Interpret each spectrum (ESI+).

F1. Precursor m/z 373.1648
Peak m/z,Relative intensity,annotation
299.1276,100,C18H19O4+ (C3H6O2 lost)
289.1068,71,C16H17O5+ (C5H8O lost)
215.0701,67,C13H11O3+
83.0497,45,C5H7O+
189.0545,42,C11H9O3+
145.1011,32,
123.0442,31,C7H7O2+
205.1222,29,C13H17O2+
157.1011,28,C12H13+
341.1380,27,C20H21O5+ (CH4O lost)
149.0961,25,
173.0961,23,C12H13O+
189.1273,22,C13H17O+
95.0495,22,C6H7O+
187.1116,22,C13H15O+
341.2108,21,
229.0859,21,C14H13O3+
257.0808,21,C15H13O4+
175.1117,20,C12H15O+
373.1628,19,C21H25O6+ precursor
225.1273,18,C16H17O+
159.0804,18,C11H11O+
159.1167,16,C12H15+
119.0857,16,C9H11+
105.0702,15,C8H9+
309.1842,15,
133.1012,15,
147.0803,14,C10H11O+
ID: Tentative composition C21H25O6+. (p = 0.84). It comes off at 9.2 min.

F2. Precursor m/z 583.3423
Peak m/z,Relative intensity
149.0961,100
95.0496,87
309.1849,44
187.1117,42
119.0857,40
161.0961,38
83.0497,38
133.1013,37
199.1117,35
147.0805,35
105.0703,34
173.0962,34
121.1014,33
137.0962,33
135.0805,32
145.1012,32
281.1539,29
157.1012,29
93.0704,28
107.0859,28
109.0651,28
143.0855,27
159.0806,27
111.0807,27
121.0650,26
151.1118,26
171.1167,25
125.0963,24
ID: Candidate ion formulas, none certain: C38H47O5+ (score 0.69, explains 100%). Under C38H47O5+: peaks explained: 309.1849 C21H25O2+, 281.1539 C19H21O2+, 199.1117 C14H15O+, 187.1117 C13H15O+, 173.0962 C12H13O+, 171.1167 C13H15+, 161.0961 C11H13O+, 159.0806 C11H11O+, 157.1012 C12H13+, 151.1118 C10H15O+, 147.0805 C10H11O+, 143.0855 C11H11+, 137.0962 C9H13O+, 125.0963 C8H13O+, 121.0650 C8H9O+, 119.0857 C9H11+, 111.0807 C7H11O+, 109.0651 C7H9O+, 107.0859 C8H11+, 105.0703 C8H9+, 95.0496 C6H7O+, 93.0704 C7H9+, 83.0497 C5H7O+. It comes off at 9.7 min.

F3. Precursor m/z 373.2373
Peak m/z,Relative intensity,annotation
327.1588,100,
285.1483,78,C18H21O3+ (C5H12O lost)
75.0447,74,C3H7O2+
253.1218,66,
283.1689,62,C19H23O2+ (C4H10O2 lost)
173.0960,62,C12H13O+
341.2108,53,C22H29O3+ (CH4O lost)
149.0961,51,
145.1011,42,
225.1271,40,C16H17O+
187.1116,37,C13H15O+
205.1221,31,C13H17O2+
171.1166,31,C13H15+
373.2372,30,C23H33O4+ precursor
189.1273,29,C13H17O+
147.0803,29,C10H11O+
309.1841,28,
157.1011,28,C12H13+
199.1117,26,C14H15O+
121.1013,24,
159.0804,24,C11H11O+
83.0497,23,C5H7O+
119.0857,22,C9H11+
105.0702,21,C8H9+
175.1116,21,C12H15O+
161.0960,21,C11H13O+
95.0496,21,C6H7O+
107.0858,20,C8H11+
ID: Tentative composition C23H33O4+. (p = 0.84). It comes off at 9.4 min.

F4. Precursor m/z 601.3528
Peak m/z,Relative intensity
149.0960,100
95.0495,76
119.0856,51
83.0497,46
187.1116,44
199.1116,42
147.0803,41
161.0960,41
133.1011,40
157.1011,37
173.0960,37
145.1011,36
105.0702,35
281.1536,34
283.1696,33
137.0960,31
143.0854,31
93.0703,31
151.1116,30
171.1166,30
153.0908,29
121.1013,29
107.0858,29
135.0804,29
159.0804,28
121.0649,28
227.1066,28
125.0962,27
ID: Candidate ion formulas, none certain: C38H49O6+ (score 0.75, explains 100%). If right, neutral C38H48O6, [M+H]+. Under C38H49O6+: peaks explained: 283.1696 C19H23O2+, 281.1536 C19H21O2+, 227.1066 C15H15O2+, 199.1116 C14H15O+, 187.1116 C13H15O+, 173.0960 C12H13O+, 171.1166 C13H15+, 161.0960 C11H13O+, 159.0804 C11H11O+, 157.1011 C12H13+, 153.0908 C9H13O2+, 151.1116 C10H15O+, 147.0803 C10H11O+, 143.0854 C11H11+, 137.0960 C9H13O+, 125.0962 C8H13O+, 121.0649 C8H9O+, 119.0856 C9H11+, 107.0858 C8H11+, 105.0702 C8H9+, 95.0495 C6H7O+, 93.0703 C7H9+, 83.0497 C5H7O+. It comes off at 9.5 min.

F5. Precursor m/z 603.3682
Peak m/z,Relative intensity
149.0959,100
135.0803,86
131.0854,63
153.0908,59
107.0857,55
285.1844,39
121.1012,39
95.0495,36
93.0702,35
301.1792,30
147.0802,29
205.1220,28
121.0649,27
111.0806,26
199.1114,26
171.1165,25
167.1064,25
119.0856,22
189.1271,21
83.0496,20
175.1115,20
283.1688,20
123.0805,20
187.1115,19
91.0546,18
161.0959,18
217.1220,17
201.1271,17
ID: Candidate ion formulas, none certain: C38H51O6+ (score 0.88, explains 100%). If right, neutral C38H50O6, [M+H]+. Under C38H51O6+: main product ions: 301.1792 C19H25O3+, 285.1844 C19H25O2+, 283.1688 C19H23O2+, 217.1220 C14H17O2+, 205.1220 C13H17O2+, 201.1271 C14H17O+, 199.1114 C14H15O+, 189.1271 C13H17O+, 187.1115 C13H15O+, 175.1115 C12H15O+, 171.1165 C13H15+, 167.1064 C10H15O2+, 161.0959 C11H13O+, 153.0908 C9H13O2+, 147.0802 C10H11O+, 131.0854 C10H11+, 121.0649 C8H9O+, 119.0856 C9H11+, 111.0806 C7H11O+, 107.0857 C8H11+, 95.0495 C6H7O+, 93.0702 C7H9+, 91.0546 C7H7+, 83.0496 C5H7O+. It comes off at 9.7 min.

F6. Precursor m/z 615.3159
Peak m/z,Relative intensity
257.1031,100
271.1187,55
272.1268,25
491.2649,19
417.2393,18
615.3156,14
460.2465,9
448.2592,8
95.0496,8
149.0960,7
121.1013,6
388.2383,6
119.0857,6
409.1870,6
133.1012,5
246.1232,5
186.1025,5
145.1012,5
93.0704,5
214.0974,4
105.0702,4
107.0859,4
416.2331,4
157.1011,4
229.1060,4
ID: Small ions: 119.0857 C9H11+, 95.0496 C6H7O+. It comes off at 9.5 min.

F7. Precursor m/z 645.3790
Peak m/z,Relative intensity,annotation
95.0496,100,C6H7O+
149.0961,73,
243.1379,52,C16H19O2+
119.0857,50,C9H11+
137.0961,46,C9H13O+
133.1012,46,
121.1014,45,
157.1012,43,C12H13+
173.0961,43,C12H13O+
135.0805,42,
145.1012,42,
215.1429,41,C15H19O+
107.0859,40,C8H11+
83.0497,40,C5H7O+
171.1167,40,C13H15+
153.0910,40,C9H13O2+
161.0960,39,C11H13O+
159.0804,38,C11H11O+
131.0856,37,C10H11+
105.0702,36,C8H9+
175.0754,36,C11H11O2+
93.0704,34,C7H9+
173.1324,33,C13H17+
121.0650,32,C8H9O+
187.1117,31,C13H15O+
147.0804,31,C10H11O+
199.1116,31,C14H15O+
167.1066,31,C10H15O2+
ID: Tentative composition C40H53O7+. (p = 0.53). It comes off at 9.6 min.

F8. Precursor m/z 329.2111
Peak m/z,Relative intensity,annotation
98.9846,100,
329.2102,47,C21H29O3+ precursor
167.1066,43,C10H15O2+
121.1013,41,
93.0703,37,C7H9+
163.1116,31,C11H15O+
311.1997,31,
149.0961,26,
95.0496,25,C6H7O+
119.0857,25,C9H11+
161.0960,24,C11H13O+
145.1012,23,
233.1534,23,C15H21O2+ (C6H8O lost)
187.1117,22,C13H15O+
107.0858,22,C8H11+
105.0702,20,C8H9+
133.1012,20,
157.1012,20,C12H13+
209.1325,19,C16H17+
109.0651,19,C7H9O+
81.0704,19,C6H9+
189.1273,19,C13H17O+
121.0650,17,C8H9O+
189.0909,17,C12H13O2+
143.0855,16,C11H11+
137.0961,16,C9H13O+
131.0855,16,C10H11+
83.0497,16,C5H7O+
ID: Composition C21H29O3+; not identified further. (p = 1.00). It comes off at 9.4 min.

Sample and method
Species named by the depositors: Bacillariophyta
Acquired on: Q Exactive
Preparation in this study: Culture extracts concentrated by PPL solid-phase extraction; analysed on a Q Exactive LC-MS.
Sample: extract: PPL solid-phase extraction
Dataset: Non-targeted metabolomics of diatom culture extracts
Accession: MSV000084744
